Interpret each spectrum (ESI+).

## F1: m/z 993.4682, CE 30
strong (>30%): 70.0658 [C4H8N+] 230.0771 [C8H12N3O5+] 233.1283 [C13H17N2O2+] 261.1233 [C14H17N2O3+] 358.1354 376.1865 [C19H26N3O5+] 618.2882 878.4045 [C42H56N9O12+] 993.4674 [C47H65N10O14+ precursor]
medium (5-30%): 70.0294 [C3H4NO+] 84.0450 [C4H6NO+] 86.0970 [C5H12N+] 101.0713 [C4H9N2O+] 116.0708 [C5H10NO2+] 120.0809 [C8H10N+] 136.0757 [C8H10NO+] 185.0557 [C7H9N2O4+] 226.0822 [C9H12N3O4+] 247.1036 [C8H15N4O5+] 341.1086 505.2043 601.2624
ID: Likely formula C47H64N10O14 ([M+H]+, ion C47H65N10O14+). (p = 0.72).

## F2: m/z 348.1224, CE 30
strong (>30%): 74.0243 [C2H4NO2+] 166.0532 [C5H12NO3S+] 348.1221 [C13H22N3O6S+ precursor]
medium (5-30%): 56.0502 [C3H6N+] 75.0269 [C3H7S+] 84.0449 [C4H6NO+] 102.0553 [C4H8NO2+] 149.0267 [C5H9O3S+] 155.0814 [C7H11N2O2+] 173.0920 [C7H13N2O3+] 183.0763 [C8H11N2O3+] 237.0901 [C8H17N2O4S+] 284.1239 [C12H18N3O5+] 330.1116 [C13H20N3O5S+]
weak (<5%): 74.0607 130.0500
ID: Best ion formula, uncertain: C13H22N3O6S+. (p = 0.87).

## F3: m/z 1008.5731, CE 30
strong (>30%): 70.0657 [C4H8N+] 226.1184 [C10H16N3O3+] 779.4660 1008.5720 [C46H78N11O14+ precursor]
medium (5-30%): 84.0449 [C4H6NO+] 86.0969 [C5H12N+] 101.0713 [C4H9N2O+] 115.0868 [C5H11N2O+] 169.1336 [C9H17N2O+] 197.1284 [C10H17N2O2+] 198.1236 [C9H16N3O2+] 230.1134 [C9H16N3O4+] 243.1335 [C11H19N2O4+] 325.1868 339.2024 438.2707 468.2451 567.3134 581.3293 652.4055 680.3977
weak (<5%): 112.0614
ID: Tentatively CCC(C)C(NC(=O)C(CCC(=O)O)NC(=O)C(CC(C)C)NC(=O)C(CCC(N)=O)NC(=O)C1CCCN1C(=O)C(N)C(C)C)C(=O)NC(C(=O)N1CCCC1C(=O)NC(CC(N)=O)C(=O)O)C(C)C or a related isomer (C46H77N11O14, [M+H]+). (p = 0.52).
Possible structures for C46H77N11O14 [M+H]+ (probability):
- CCC(C)C(NC(=O)C(CCC(=O)O)NC(=O)C(CC(C)C)NC(=O)C(CCC(N)=O)NC(=O)C1CCCN1C(=O)C(N)C(C)C)C(=O)NC(C(=O)N1CCCC1C(=O)NC(CC(N)=O)C(=O)O)C(C)C (0.24)
- other (0.76)

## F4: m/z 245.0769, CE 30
strong (>30%): 84.0449 [C4H6NO+] 134.0448 [C4H8NO4+]
medium (5-30%): 74.0242 [C2H4NO2+] 88.0398 [C3H6NO2+] 116.0344 [C4H6NO3+] 181.0606 [C8H9N2O3+] 199.0712 [C8H11N2O4+] 227.0660 [C9H11N2O5+] 245.0766 [C9H13N2O6+ precursor]
weak (<5%): 70.0657 139.0501 [C6H7N2O2+] 182.0448 [C8H8NO4+]
ID: Tentatively PyroGlu-Asp, O=C(O)CC(NC(=O)C1CCC(=O)N1)C(=O)O or a related isomer (C9H12N2O6, [M+H]+). (p = 0.67).
Possible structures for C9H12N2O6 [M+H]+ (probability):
- PyroGlu-Asp, O=C(O)CC(NC(=O)C1CCC(=O)N1)C(=O)O (0.67)
- other (0.33)

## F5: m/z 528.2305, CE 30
strong (>30%): 70.0658 [C4H8N+] 203.1026 [C8H15N2O4+]
medium (5-30%): 72.0814 [C4H10N+]
weak (<5%): 185.0921 [C8H13N2O3+] 528.2296 [C22H34N5O10+ precursor]
ID: Best ion formula, uncertain: C22H34N5O10+. (p = 0.83).

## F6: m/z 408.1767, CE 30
strong (>30%): 70.0657 [C4H8N+] 245.1129 [C10H17N2O5+] 408.1760 [C19H26N3O7+ precursor]
medium (5-30%): 136.0756 [C8H10NO+] 233.1282 [C13H17N2O2+] 261.1230 [C14H17N2O3+]
weak (<5%): 148.0602 [C5H10NO4+]
ID: [M+H]+ of C19H25N3O7; probably Tyr-Pro-Glu, NC(Cc1ccc(O)cc1)C(=O)N1CCCC1C(=O)NC(CCC(=O)O)C(=O)O or a near isomer. (p = 0.77).
Possible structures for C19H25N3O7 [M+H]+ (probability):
- Tyr-Pro-Glu, NC(Cc1ccc(O)cc1)C(=O)N1CCCC1C(=O)NC(CCC(=O)O)C(=O)O (0.77)
- other (0.23)

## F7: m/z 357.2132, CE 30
strong (>30%): 70.0657 [C4H8N+] 147.0763 [C5H11N2O3+] 244.1289 [C10H18N3O4+] 357.2128 [C16H29N4O5+ precursor]
medium (5-30%): 86.0969 [C5H12N+] 130.0499 [C5H8NO3+] 183.1490 [C10H19N2O+] 211.1440 [C11H19N2O2+] 227.1023 [C10H15N2O4+]
ID: Tentatively Ile-Pro-Gln, CCC(C)C(N)C(=O)N1CCCC1C(=O)NC(CCC(N)=O)C(=O)O or a related isomer (C16H28N4O5, [M+H]+). (p = 0.53).
Possible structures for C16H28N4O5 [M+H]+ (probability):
- Leu-Pro-Gln, CC(C)CC(N)C(=O)N1CCCC1C(=O)NC(CCC(N)=O)C(=O)O (0.24)
- Ile-Pro-Gln, CCC(C)C(N)C(=O)N1CCCC1C(=O)NC(CCC(N)=O)C(=O)O (0.15)
- other (0.61)

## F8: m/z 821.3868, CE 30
strong (>30%): 70.0657 [C4H8N+] 527.2822 821.3854 [C37H57N8O11S+ precursor]
medium (5-30%): 98.0604 [C5H8NO+] 101.0712 [C4H9N2O+] 115.0868 [C5H11N2O+] 118.0863 [C5H12NO2+] 126.0550 [C6H8NO2+] 198.1236 [C9H16N3O2+] 203.1178 [C12H15N2O+] 226.1184 [C10H16N3O3+] 267.1160 315.1660 323.1709 328.1651 392.1629 410.2032 430.2292 617.2763
weak (<5%): 84.0449 [C4H6NO+] 295.1103 428.2138
ID: Best ion formula, uncertain: C37H57N8O11S+. (p = 0.59).

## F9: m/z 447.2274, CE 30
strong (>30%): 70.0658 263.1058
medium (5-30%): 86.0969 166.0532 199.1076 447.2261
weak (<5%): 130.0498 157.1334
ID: Likely magnesium adduct ion: MgC15H36N4O8Na+. (p = 0.65).

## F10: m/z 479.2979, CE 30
strong (>30%): 110.0715 [C5H8N3+] 364.2339 [C18H30N5O3+] 479.2973 [C23H39N6O5+ precursor]
medium (5-30%): 70.0658 [C4H8N+] 86.0970 [C5H12N+] 116.0708 [C5H10NO2+] 138.0661 [C6H8N3O+] 156.0768 [C6H10N3O2+] 235.1187 [C11H15N4O2+] 251.1501 [C12H19N4O2+] 253.1293 [C11H17N4O3+] 346.2236 [C18H28N5O2+]
weak (<5%): 166.0612 [C7H8N3O2+] 199.1805 [C11H23N2O+]
ID: Best ion formula, uncertain: C23H39N6O5+. The call may need more than this one scan. (p = 0.77).

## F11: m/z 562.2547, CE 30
strong (>30%): 70.0657 [C4H8N+] 183.1488 [C10H19N2O+] 211.1437 [C11H19N2O2+] 316.1858 [C20H28OS+•]
medium (5-30%): 86.0968 [C5H12N+] 171.0761 [C7H11N2O3+] 219.0793 247.0740 344.1266 457.2103 562.2528 [C23H40N5O9S+ precursor]
weak (<5%): 56.0501 [C3H6N+] 219.1335 [C9H19N2O4+] 429.2157
ID: Likely formula C23H39N5O9S ([M+H]+, ion C23H40N5O9S+). Likely class: Polypeptides. (p = 0.81).
Possible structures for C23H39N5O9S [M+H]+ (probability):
- CSCCC(NC(=O)C(N)CC(=O)O)C(=O)N1CCCC1C(=O)NC(CC(C)C)C(=O)NC(CO)C(=O)O (in silico) (0.11)
- other (0.89)

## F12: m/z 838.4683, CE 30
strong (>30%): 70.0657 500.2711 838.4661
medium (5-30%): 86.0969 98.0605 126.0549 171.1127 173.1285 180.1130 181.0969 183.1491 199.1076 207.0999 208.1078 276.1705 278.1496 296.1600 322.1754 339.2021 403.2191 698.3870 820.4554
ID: By mass alone: 173.1285 C8H17N2O2+, 171.1127 C8H15N2O2+, 126.0549 C6H8NO2+, 98.0605 C5H8NO+, 86.0969 C5H12N+. Often a marker: 86.0969 (leucine or isoleucine immonium); isomers are possible. Formula: undetermined. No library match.

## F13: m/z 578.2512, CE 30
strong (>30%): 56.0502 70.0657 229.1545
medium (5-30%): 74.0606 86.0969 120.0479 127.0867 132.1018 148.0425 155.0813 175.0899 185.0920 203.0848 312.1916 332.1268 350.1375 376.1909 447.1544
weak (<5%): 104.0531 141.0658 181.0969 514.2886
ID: By mass alone: 155.0813 C7H11N2O2+, 132.1018 C6H14NO2+, 127.0867 C6H11N2O+, 86.0969 C5H12N+. Formula: undetermined. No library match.

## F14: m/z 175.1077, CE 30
strong (>30%): 72.0814 [C4H10N+] 118.0865 [C5H12NO2+] 129.1024 [C6H13N2O+]
ID: [M+H]+ of C7H14N2O3; probably Gly-Val, CC(C)C(NC(=O)CN)C(=O)O or a near isomer. (p = 0.81).
Possible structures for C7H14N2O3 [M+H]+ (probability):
- Gly-Val, CC(C)C(NC(=O)CN)C(=O)O (0.81)
- other (0.19)

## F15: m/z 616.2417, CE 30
strong (>30%): 552.2429 [C23H39KN5O8+] 616.2416 [C24H43KN5O9S+ precursor]
weak (<5%): 324.1317 [C13H23KN3O4+] 439.1584 508.2166 [C21H35KN5O7+] 510.1975
ID: Likely formula C24H43N5O9S ([M+K]+, ion C24H43KN5O9S+). Likely class: Polypeptides. Another ion of the same compound would help confirm this. (p = 0.90).

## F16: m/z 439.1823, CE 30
strong (>30%): 84.0450 [C4H6NO+] 130.0500 [C5H8NO3+] 136.0757 [C8H10NO+] 165.0546 [C9H9O3+] 182.0812 [C9H12NO3+] 241.0818 [C10H13N2O5+] 258.1084 [C10H16N3O5+]
medium (5-30%): 70.0658 [C4H8N+] 119.0494 [C8H7O+] 123.0442 [C7H7O2+] 129.0660 [C5H9N2O2+] 147.0441 [C9H7O2+] 147.0765 [C5H11N2O3+] 195.0763 [C9H11N2O3+] 213.0872 [C9H13N2O4+] 223.0713 [C10H11N2O4+] 240.0976 [C10H14N3O4+]
weak (<5%): 167.0813 212.1027
ID: Tentatively Gln-Glu-Tyr, NC(=O)CCC(N)C(=O)NC(CCC(=O)O)C(=O)NC(Cc1ccc(O)cc1)C(=O)O or a related isomer (C19H26N4O8, [M+H]+). (p = 0.52).
Possible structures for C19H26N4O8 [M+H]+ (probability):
- Gln-Glu-Tyr, NC(=O)CCC(N)C(=O)NC(CCC(=O)O)C(=O)NC(Cc1ccc(O)cc1)C(=O)O (0.41)
- Glu-Gln-Tyr, NC(=O)CCC(NC(=O)C(N)CCC(=O)O)C(=O)NC(Cc1ccc(O)cc1)C(=O)O (0.15)
- other (0.44)

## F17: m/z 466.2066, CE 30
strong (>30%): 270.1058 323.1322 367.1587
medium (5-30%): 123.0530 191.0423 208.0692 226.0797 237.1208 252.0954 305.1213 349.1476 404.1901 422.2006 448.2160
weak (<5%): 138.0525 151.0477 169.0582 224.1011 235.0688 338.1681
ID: The ion is C19H33KN5O6+. Another ion of the same compound would help confirm this.

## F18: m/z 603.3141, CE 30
strong (>30%): 70.0658 [C4H8N+] 244.1291 [C10H18N3O4+] 603.3138 [C29H43N6O8+ precursor]
medium (5-30%): 72.0814 [C4H10N+] 130.0500 [C5H8NO3+] 136.0758 [C8H10NO+] 147.0764 [C5H11N2O3+] 169.1335 [C9H17N2O+] 197.1285 [C10H17N2O2+] 227.1026 [C10H15N2O4+] 233.1284 [C13H17N2O2+] 407.1923 [C19H27N4O6+]
weak (<5%): 67.0338 98.0604 261.1233 [C14H17N2O3+] 342.1801
ID: [M+H]+ of C29H42N6O8; probably CC(C)C(N)C(=O)N1CCCC1C(=O)NC(Cc1ccc(O)cc1)C(=O)N1CCCC1C(=O)NC(CCC(N)=O)C(=O)O or a near isomer. Likely class: Polypeptides. (p = 0.78).
Possible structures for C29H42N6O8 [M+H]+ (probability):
- CC(C)C(N)C(=O)N1CCCC1C(=O)NC(Cc1ccc(O)cc1)C(=O)N1CCCC1C(=O)NC(CCC(N)=O)C(=O)O (0.78)
- other (0.22)

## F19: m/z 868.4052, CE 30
strong (>30%): 70.0657 [C4H8N+] 227.1023 [C10H15N2O4+] 324.1548 [C15H22N3O5+] 635.3030 670.3400
medium (5-30%): 86.0969 [C5H12N+] 102.0553 [C4H8NO2+] 126.0550 [C6H8NO2+] 195.1126 [C10H15N2O2+] 199.1074 [C9H15N2O3+] 278.1133 [C13H16N3O4+] 296.1236 [C13H18N3O5+] 296.1598 [C14H22N3O4+] 393.1761 409.2440 437.2387 522.2190 551.2821 607.3081 749.3461 [C33H49N8O12+] 850.3932 [C37H56N9O14+] 851.3767 [C37H55N8O15+]
ID: Likely formula C37H57N9O15 ([M+H]+, ion C37H58N9O15+). Likely class: Polypeptides. (p = 0.84).

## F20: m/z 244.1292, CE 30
strong (>30%): 70.0657 [C4H8N+] 147.0762 [C5H11N2O3+] 244.1288 [C10H18N3O4+ precursor]
medium (5-30%): 130.0498 [C5H8NO3+] 227.1023 [C10H15N2O4+]
weak (<5%): 84.0449
ID: [M+H]+ of C10H17N3O4; probably Pro-Gln, NC(=O)CCC(NC(=O)C1CCCN1)C(=O)O or a near isomer. Likely class: Carboxylic acids and derivatives. (p = 0.84).
Possible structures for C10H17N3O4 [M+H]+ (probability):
- Pro-Gln, NC(=O)CCC(NC(=O)C1CCCN1)C(=O)O (0.84)
- other (0.16)

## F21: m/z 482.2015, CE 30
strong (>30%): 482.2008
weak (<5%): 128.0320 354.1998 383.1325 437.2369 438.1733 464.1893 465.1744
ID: The ion is C19H33KN5O7+. Another ion of the same compound would help confirm this.

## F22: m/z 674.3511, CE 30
strong (>30%): 70.0657 [C4H8N+] 244.1289 [C10H18N3O4+] 504.2450 [C24H34N5O7+]
medium (5-30%): 130.0499 [C5H8NO3+] 147.0763 [C5H11N2O3+] 227.1025 [C10H15N2O4+] 233.1282 [C13H17N2O2+] 261.1234 [C14H17N2O3+] 674.3500 [C32H48N7O9+ precursor]
weak (<5%): 72.0814 136.0758 143.1179 [C7H15N2O+]
ID: Tentatively CC(N)C(=O)NC(C(=O)N1CCCC1C(=O)NC(Cc1ccc(O)cc1)C(=O)N1CCCC1C(=O)NC(CCC(N)=O)C(=O)O)C(C)C or a related isomer (C32H47N7O9, [M+H]+). Likely class: Carboxylic acids and derivatives. (p = 0.56).
Possible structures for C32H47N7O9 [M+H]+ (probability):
- CC(N)C(=O)NC(C(=O)N1CCCC1C(=O)NC(Cc1ccc(O)cc1)C(=O)N1CCCC1C(=O)NC(CCC(N)=O)C(=O)O)C(C)C (0.56)
- other (0.44)
